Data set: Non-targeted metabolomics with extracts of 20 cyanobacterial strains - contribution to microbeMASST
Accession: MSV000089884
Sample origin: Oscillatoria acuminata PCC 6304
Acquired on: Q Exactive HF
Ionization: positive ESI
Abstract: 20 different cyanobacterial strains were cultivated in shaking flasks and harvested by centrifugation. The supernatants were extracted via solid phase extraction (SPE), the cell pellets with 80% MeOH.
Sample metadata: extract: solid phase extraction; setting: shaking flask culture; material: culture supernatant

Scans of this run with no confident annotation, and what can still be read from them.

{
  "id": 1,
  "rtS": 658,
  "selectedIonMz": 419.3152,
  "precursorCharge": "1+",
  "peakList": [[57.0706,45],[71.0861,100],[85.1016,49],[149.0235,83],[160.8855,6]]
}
Candidate ion formulas, none certain: C26H43O4+ 0.79. Under C26H43O4+: main product ions: 149.0235 C8H5O3+, 85.1016 C6H13+, 71.0861 C5H11+, 57.0706 C4H9+. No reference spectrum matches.

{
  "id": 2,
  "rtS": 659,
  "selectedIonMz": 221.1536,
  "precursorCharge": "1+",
  "peakList": [[69.0705,8,"C5H9+"],[73.0474,42],[85.0289,7,"C4H5O2+"],[91.0580,53],[95.0858,8,"C7H11+"],[107.0857,7,"C8H11+"],[119.0856,11,"C9H11+"],[121.1018,6,"C9H13+"],[133.1014,20,"C10H13+ (loss of C4H8O2)"],[151.0753,16,"C9H11O2+ (loss of C5H10)"],[161.1323,43,"C12H17+ (loss of C2H4O2)"],[165.0912,9,"C10H13O2+ (loss of C4H8)"],[179.1432,7,"C12H19O+ (loss of C2H2O)"],[221.1536,100,"C14H21O2+ precursor"]]
}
The ion is C14H21O2+. Confidence 1.00.

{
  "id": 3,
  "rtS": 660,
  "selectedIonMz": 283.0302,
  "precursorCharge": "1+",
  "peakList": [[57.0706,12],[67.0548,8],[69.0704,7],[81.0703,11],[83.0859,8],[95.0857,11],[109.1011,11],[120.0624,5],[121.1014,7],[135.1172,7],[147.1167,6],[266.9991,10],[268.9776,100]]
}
Reads as inorganic or metal-containing ion. This scan alone may not settle the call. Confidence 0.78.

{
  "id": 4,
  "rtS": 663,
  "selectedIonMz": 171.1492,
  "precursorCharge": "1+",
  "peakList": [[55.0550,15,"C4H7+"],[69.0705,2],[72.0450,93,"C3H6NO+ (loss of C6H13N)"],[83.0860,29,"C6H11+ (loss of C3H8N2O)"],[89.0714,100,"C3H9N2O+ (loss of C6H10)"],[89.9398,2],[97.1017,2],[107.9505,2],[125.0970,3],[148.9774,7],[171.1492,92,"C9H19N2O+ precursor"]]
}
Ion C9H19N2O+, likely [M+H]+ of C9H18N2O; structure open. Confidence 0.90.
Candidates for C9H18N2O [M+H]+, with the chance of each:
  3-Cyclohexyl-1,1-dimethylurea, CN(C)C(=O)NC1CCCCC1: 0.28
  not listed: 0.72

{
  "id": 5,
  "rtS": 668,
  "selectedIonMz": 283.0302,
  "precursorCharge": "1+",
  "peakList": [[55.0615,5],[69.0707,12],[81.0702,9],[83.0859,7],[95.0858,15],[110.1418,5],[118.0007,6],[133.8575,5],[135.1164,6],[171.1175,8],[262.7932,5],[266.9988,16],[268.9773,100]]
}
Low-mass fragments fit 81.0702 C6H9+. No confident formula. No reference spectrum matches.

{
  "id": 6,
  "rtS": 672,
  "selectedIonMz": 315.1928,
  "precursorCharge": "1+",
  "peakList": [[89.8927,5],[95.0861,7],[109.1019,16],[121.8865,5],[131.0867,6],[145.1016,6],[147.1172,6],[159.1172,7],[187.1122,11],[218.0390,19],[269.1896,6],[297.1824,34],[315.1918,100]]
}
Precursor loses H2O to 297.1824. Low-mass fragments fit 159.1172 C12H15+, 147.1172 C11H15+, 145.1016 C11H13+, 109.1019 C8H13+, 95.0861 C7H11+. No confident formula. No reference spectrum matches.

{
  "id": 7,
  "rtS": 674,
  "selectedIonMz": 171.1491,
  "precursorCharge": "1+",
  "peakList": [[55.0549,11,"C4H7+"],[72.0450,92,"C3H6NO+ (loss of C6H13N)"],[83.0860,26,"C6H11+ (loss of C3H8N2O)"],[89.0714,100,"C3H9N2O+ (loss of C6H10)"],[129.0700,8],[130.9662,3],[143.0853,4],[148.9774,7],[156.0935,2],[171.1492,87,"C9H19N2O+ precursor"]]
}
Ion C9H19N2O+, likely [M+H]+ of C9H18N2O; structure open. Confidence 0.90.
Candidates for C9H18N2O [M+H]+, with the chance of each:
  3-Cyclohexyl-1,1-dimethylurea, CN(C)C(=O)NC1CCCCC1: 0.28
  not listed: 0.72

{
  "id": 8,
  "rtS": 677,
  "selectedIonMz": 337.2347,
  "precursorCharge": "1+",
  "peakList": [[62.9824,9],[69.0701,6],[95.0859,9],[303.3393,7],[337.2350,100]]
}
The ion is C18H34NaO4+. This ion alone may not settle the call.

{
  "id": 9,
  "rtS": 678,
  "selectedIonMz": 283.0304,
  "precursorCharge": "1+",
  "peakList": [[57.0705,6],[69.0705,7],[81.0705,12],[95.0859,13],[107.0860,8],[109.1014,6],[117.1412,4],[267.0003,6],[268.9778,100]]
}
Low-mass fragments fit 81.0705 C6H9+, 69.0705 C5H9+, 57.0705 C4H9+. No confident formula. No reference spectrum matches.

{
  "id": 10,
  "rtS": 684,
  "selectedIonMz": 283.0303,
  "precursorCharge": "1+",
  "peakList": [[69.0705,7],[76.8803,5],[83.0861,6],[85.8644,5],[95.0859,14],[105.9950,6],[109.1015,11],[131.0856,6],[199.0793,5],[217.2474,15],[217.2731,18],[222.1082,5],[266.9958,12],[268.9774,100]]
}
Low-mass fragments fit 69.0705 C5H9+. No confident formula. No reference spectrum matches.

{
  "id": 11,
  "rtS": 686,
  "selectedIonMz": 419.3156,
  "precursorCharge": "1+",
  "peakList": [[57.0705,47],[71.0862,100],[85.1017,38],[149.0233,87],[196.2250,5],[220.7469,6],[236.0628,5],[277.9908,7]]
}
Low-mass fragments fit 85.1017 C6H13+, 71.0862 C5H11+, 57.0705 C4H9+. No confident formula. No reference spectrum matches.

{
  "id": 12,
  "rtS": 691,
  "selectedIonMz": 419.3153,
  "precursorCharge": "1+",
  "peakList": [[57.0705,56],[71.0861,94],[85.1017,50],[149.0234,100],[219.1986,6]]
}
Low-mass fragments fit 149.0234 C8H5O3+, 85.1017 C6H13+, 71.0861 C5H11+. Commonly read as 149.0234 (phthalate), though other structures fit. No confident formula. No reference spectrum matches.

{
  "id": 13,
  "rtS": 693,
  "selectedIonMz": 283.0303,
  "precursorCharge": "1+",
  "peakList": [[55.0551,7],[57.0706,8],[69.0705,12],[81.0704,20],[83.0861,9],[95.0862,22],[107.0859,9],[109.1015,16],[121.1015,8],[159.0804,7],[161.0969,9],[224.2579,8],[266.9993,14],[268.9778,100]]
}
Reads as inorganic or metal-containing ion. This scan alone may not settle the call. Confidence 0.78.

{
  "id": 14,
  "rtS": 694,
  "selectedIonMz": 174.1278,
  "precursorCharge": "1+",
  "peakList": [[57.0705,3,"C4H9+"],[106.0651,2,"C7H8N+ (loss of C5H8)"],[118.0653,13,"C8H8N+ (loss of C4H8)"],[125.0726,2],[131.0729,2],[132.0807,23,"C9H10N+ (loss of C3H6)"],[134.0967,4,"C9H12N+ (loss of C3H4)"],[144.0812,4,"C10H10N+ (loss of C2H6)"],[145.0887,5,"C10H11N+•"],[146.0964,32,"C10H12N+ (loss of C2H4)"],[158.0967,2,"C11H12N+ (loss of CH4)"],[159.1044,8,"C11H13N+•"],[169.0348,4],[174.1277,100,"C12H16N+ precursor"]]
}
[M+H]+ of C12H15N, probably 2,2,4-Trimethyl-1,2-dihydroquinoline, CC1=CC(C)(C)Nc2ccccc21. Class: Quinolines and derivatives. Confidence 0.83.
Candidates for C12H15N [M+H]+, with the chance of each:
  2,2,4-Trimethyl-1,2-dihydroquinoline, CC1=CC(C)(C)Nc2ccccc21: 0.83
  not listed: 0.17

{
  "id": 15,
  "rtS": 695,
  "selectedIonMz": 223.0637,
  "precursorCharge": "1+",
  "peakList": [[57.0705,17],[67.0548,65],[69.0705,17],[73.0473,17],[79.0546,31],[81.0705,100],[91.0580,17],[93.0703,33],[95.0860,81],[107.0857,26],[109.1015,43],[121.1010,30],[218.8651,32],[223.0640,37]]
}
Low-mass fragments fit 107.0857 C8H11+, 95.0860 C7H11+, 93.0703 C7H9+, 81.0705 C6H9+, 79.0546 C6H7+, 69.0705 C5H9+, 67.0548 C5H7+. No confident formula. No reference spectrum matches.

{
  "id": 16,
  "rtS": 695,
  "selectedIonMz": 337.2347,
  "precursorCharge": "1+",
  "peakList": [[81.0702,6,"C6H9+"],[93.0695,3,"C7H9+"],[95.0858,5,"C7H11+"],[133.1024,3,"C10H13+"],[274.0483,3],[323.8206,3],[337.2347,100,"C18H34NaO4+ precursor"]]
}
Tentative composition C18H34NaO4+. This spectrum alone may not be enough to confirm it. Confidence 0.74.

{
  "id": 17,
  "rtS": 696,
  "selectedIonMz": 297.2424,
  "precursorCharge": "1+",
  "peakList": [[55.0549,34,"C4H7+"],[57.0706,48,"C4H9+"],[67.0548,67,"C5H7+"],[69.0705,57,"C5H9+"],[71.0861,52,"C5H11+"],[81.0704,100,"C6H9+"],[83.0860,40,"C6H11+"],[93.0703,42,"C7H9+"],[95.0860,80,"C7H11+"],[97.1016,68,"C7H13+"],[107.0859,42,"C8H11+"],[109.1015,50,"C8H13+"],[121.1011,37,"C9H13+"],[125.0963,52,"C8H13O+"]]
}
Tentatively the lipid FA 18:1;O2 (C18H34O4, [M+H-H2O]+). Confidence 0.53.

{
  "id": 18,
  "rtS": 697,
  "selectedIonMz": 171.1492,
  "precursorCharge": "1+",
  "peakList": [[55.0549,16,"C4H7+"],[69.0704,6,"C5H9+"],[72.0450,93,"C3H6NO+ (loss of C6H13N)"],[83.0861,30,"C6H11+ (loss of C3H8N2O)"],[89.0714,100,"C3H9N2O+ (loss of C6H10)"],[97.1015,4],[148.9774,3],[171.1493,87,"C9H19N2O+ precursor"]]
}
Ion C9H19N2O+, likely [M+H]+ of C9H18N2O; structure open. Confidence 0.90.
Candidates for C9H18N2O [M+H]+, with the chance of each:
  3-Cyclohexyl-1,1-dimethylurea, CN(C)C(=O)NC1CCCCC1: 0.28
  not listed: 0.72

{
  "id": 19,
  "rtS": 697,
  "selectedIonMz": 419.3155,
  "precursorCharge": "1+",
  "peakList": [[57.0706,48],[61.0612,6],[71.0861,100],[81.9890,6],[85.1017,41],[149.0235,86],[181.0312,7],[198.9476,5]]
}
Low-mass fragments fit 149.0235 C8H5O3+, 85.1017 C6H13+, 71.0861 C5H11+. Commonly read as 149.0235 (phthalate), though other structures fit. No confident formula. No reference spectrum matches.

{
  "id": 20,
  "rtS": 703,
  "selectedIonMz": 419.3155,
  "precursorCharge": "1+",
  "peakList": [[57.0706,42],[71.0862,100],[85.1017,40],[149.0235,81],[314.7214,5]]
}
Low-mass fragments fit 149.0235 C8H5O3+, 85.1017 C6H13+, 71.0862 C5H11+. Commonly read as 149.0235 (phthalate), though other structures fit. No confident formula. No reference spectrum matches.

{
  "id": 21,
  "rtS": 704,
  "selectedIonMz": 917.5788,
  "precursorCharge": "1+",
  "peakList": [[465.2293,33],[479.2466,23],[491.2103,17],[503.2444,100],[521.2541,21,"C31H37O7+"],[537.2490,14,"C29H35N3O7+•"],[547.2333,15,"C30H33N3O7+•"],[551.2626,64,"C30H37N3O7+•"],[552.2709,32,"C30H38N3O7+"],[565.2446,70,"C33H33N4O5+"],[579.2597,61],[607.2526,31],[639.2817,57,"C36H39N4O7+"],[885.5449,13]]
}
Tentative composition C56H77N4O7+. Confidence 0.54.
Candidates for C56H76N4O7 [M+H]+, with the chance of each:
  C=Cc1c(C)c2cc3nc(c4c5nc(cc6[nH]c(cc1[nH]2)c(C)c6CC)C(C)=C5C(=O)OC4(OC)C(=O)OC)C(CCC(=O)OCC=C(C)CCCC(C)CCCC(C)CCCC(C)C)C3C: 0.27
  C=Cc1c2[nH]c(c1C)C=C1N=C(C(=C(O)C(=O)OC)C3=NC(=CC4=NC(=C2)C(C)=C4CC)C(C)=C3C(=O)OC)C(CCC(=O)OCC=C(C)CCCC(C)CCCC(C)CCCC(C)C)C1C: 0.04
  not listed: 0.69

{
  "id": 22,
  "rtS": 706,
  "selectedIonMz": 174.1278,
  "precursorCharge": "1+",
  "peakList": [[57.0705,2,"C4H9+"],[69.0023,1],[91.0546,1,"C7H7+ (loss of C5H9N)"],[110.0392,1],[118.0654,13,"C8H8N+ (loss of C4H8)"],[131.0737,1],[132.0809,26,"C9H10N+ (loss of C3H6)"],[144.0810,3,"C10H10N+ (loss of C2H6)"],[145.0883,5,"C10H11N+•"],[146.0965,14,"C10H12N+ (loss of C2H4)"],[158.0960,3,"C11H12N+ (loss of CH4)"],[159.1043,9,"C11H13N+•"],[169.0343,2],[174.1278,100,"C12H16N+ precursor"]]
}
[M+H]+ of C12H15N, probably 2,2,4-Trimethyl-1,2-dihydroquinoline, CC1=CC(C)(C)Nc2ccccc21. Class: Quinolines and derivatives. Confidence 0.86.
Candidates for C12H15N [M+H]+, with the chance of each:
  2,2,4-Trimethyl-1,2-dihydroquinoline, CC1=CC(C)(C)Nc2ccccc21: 0.86
  not listed: 0.14

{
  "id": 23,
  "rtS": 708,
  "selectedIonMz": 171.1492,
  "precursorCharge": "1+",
  "peakList": [[55.0549,10,"C4H7+"],[69.0705,10,"C5H9+"],[72.0450,92,"C3H6NO+ (loss of C6H13N)"],[83.0861,27,"C6H11+ (loss of C3H8N2O)"],[89.0714,100,"C3H9N2O+ (loss of C6H10)"],[97.0651,3],[135.1171,2],[171.1493,93,"C9H19N2O+ precursor"]]
}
Ion C9H19N2O+, likely [M+H]+ of C9H18N2O; structure open. Confidence 0.90.
Candidates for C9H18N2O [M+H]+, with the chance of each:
  3-Cyclohexyl-1,1-dimethylurea, CN(C)C(=O)NC1CCCCC1: 0.28
  not listed: 0.72

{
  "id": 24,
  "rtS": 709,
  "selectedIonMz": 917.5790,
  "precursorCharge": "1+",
  "peakList": [[217.9987,18],[465.2293,46],[479.2419,17,"C27H33N3O5+•"],[491.2099,17,"C30H27N4O3+"],[503.2444,100],[521.2543,30,"C31H37O7+"],[547.2368,26],[551.2646,71,"C30H37N3O7+•"],[552.2744,41],[565.2444,77],[579.2585,70],[607.2541,24],[639.2812,58],[885.5472,18]]
}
Tentative composition C56H77N4O7+. Confidence 0.54.
Candidates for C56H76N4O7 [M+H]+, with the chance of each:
  C=Cc1c(C)c2cc3nc(c4c5nc(cc6[nH]c(cc1[nH]2)c(C)c6CC)C(C)=C5C(=O)OC4(OC)C(=O)OC)C(CCC(=O)OCC=C(C)CCCC(C)CCCC(C)CCCC(C)C)C3C: 0.27
  C=Cc1c2[nH]c(c1C)C=C1N=C(C(=C(O)C(=O)OC)C3=NC(=CC4=NC(=C2)C(C)=C4CC)C(C)=C3C(=O)OC)C(CCC(=O)OCC=C(C)CCCC(C)CCCC(C)CCCC(C)C)C1C: 0.04
  not listed: 0.69

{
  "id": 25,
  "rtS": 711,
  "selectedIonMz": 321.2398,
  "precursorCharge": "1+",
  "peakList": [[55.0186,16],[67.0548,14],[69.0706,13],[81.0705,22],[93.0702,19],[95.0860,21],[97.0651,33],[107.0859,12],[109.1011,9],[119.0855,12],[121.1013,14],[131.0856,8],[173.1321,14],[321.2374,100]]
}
Low-mass fragments fit 121.1013 C9H13+, 119.0855 C9H11+, 109.1011 C8H13+, 107.0859 C8H11+, 97.0651 C6H9O+, 95.0860 C7H11+, 93.0702 C7H9+, 81.0705 C6H9+, 67.0548 C5H7+. Candidate ion formulas, none certain: C18H34NaO3+ 0.10. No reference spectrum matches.

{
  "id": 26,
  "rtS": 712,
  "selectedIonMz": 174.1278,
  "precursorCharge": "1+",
  "peakList": [[57.0706,2,"C4H9+"],[81.0707,1,"C6H9+ (loss of C6H7N)"],[106.0653,2,"C7H8N+ (loss of C5H8)"],[118.0652,10,"C8H8N+ (loss of C4H8)"],[132.0807,26,"C9H10N+ (loss of C3H6)"],[134.0961,2,"C9H12N+ (loss of C3H4)"],[144.0807,3,"C10H10N+ (loss of C2H6)"],[145.0887,5,"C10H11N+•"],[146.0962,11,"C10H12N+ (loss of C2H4)"],[157.1014,1,"C12H13+ (loss of NH3)"],[158.0963,3,"C11H12N+ (loss of CH4)"],[159.1040,5,"C11H13N+•"],[169.0348,4],[174.1277,100,"C12H16N+ precursor"]]
}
[M+H]+ of C12H15N, probably 2,2,4-Trimethyl-1,2-dihydroquinoline, CC1=CC(C)(C)Nc2ccccc21. Class: Quinolines and derivatives. Confidence 0.85.
Candidates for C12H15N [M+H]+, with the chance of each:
  2,2,4-Trimethyl-1,2-dihydroquinoline, CC1=CC(C)(C)Nc2ccccc21: 0.85
  not listed: 0.15

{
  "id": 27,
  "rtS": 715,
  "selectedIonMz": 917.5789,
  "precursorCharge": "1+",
  "peakList": [[218.0068,18],[465.2298,37],[479.2473,20,"C32H33NO3+•"],[491.2074,19,"C29H31O7+"],[503.2438,100,"C31H35O6+"],[521.2531,31,"C29H35N3O6+•"],[547.2305,18],[551.2634,70,"C30H37N3O7+•"],[552.2748,42],[565.2438,72],[579.2599,90],[607.2551,37,"C35H35N4O6+"],[639.2822,71,"C36H39N4O7+"],[885.5554,22,"C55H73N4O6+ (loss of CH4O)"]]
}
Tentative composition C56H77N4O7+. Confidence 0.54.
Candidates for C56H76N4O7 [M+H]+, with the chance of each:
  C=Cc1c(C)c2cc3nc(c4c5nc(cc6[nH]c(cc1[nH]2)c(C)c6CC)C(C)=C5C(=O)OC4(OC)C(=O)OC)C(CCC(=O)OCC=C(C)CCCC(C)CCCC(C)CCCC(C)C)C3C: 0.27
  C=Cc1c2[nH]c(c1C)C=C1N=C(C(=C(O)C(=O)OC)C3=NC(=CC4=NC(=C2)C(C)=C4CC)C(C)=C3C(=O)OC)C(CCC(=O)OCC=C(C)CCCC(C)CCCC(C)CCCC(C)C)C1C: 0.04
  not listed: 0.69

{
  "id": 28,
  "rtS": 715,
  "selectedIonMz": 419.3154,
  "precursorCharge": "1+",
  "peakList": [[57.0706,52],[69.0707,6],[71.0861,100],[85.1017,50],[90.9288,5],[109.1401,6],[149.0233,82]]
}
Low-mass fragments fit 149.0233 C8H5O3+, 85.1017 C6H13+, 71.0861 C5H11+. Commonly read as 149.0233 (phthalate), though other structures fit. No confident formula. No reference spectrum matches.

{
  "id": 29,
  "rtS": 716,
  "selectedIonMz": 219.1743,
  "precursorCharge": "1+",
  "peakList": [[57.0703,4,"C4H9+"],[69.0704,3,"C5H9+"],[78.9873,3],[79.0550,5,"C6H7+"],[81.0703,5,"C6H9+"],[93.0701,5,"C7H9+"],[95.0859,5,"C7H11+"],[121.1011,7,"C9H13+ (loss of C6H10O)"],[135.1169,7,"C10H15+ (loss of C5H8O)"],[159.1174,3,"C12H15+ (loss of C3H8O)"],[163.1118,6,"C11H15O+ (loss of C4H8)"],[201.1642,5,"C15H21+ (loss of H2O)"],[203.1427,20,"C14H19O+ (loss of CH4)"],[219.1743,100,"C15H23O+ precursor"]]
}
[M+H-H2O]+ of C15H24O2, probably 3,5-Di-tert-butyl-4-hydroxybenzyl alcohol, CC(C)(C)c1cc(CO)cc(C(C)(C)C)c1O. Confidence 0.78.
Candidates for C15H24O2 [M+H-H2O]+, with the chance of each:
  3,5-Di-tert-butyl-4-hydroxybenzyl alcohol, CC(C)(C)c1cc(CO)cc(C(C)(C)C)c1O: 0.78
  not listed: 0.22
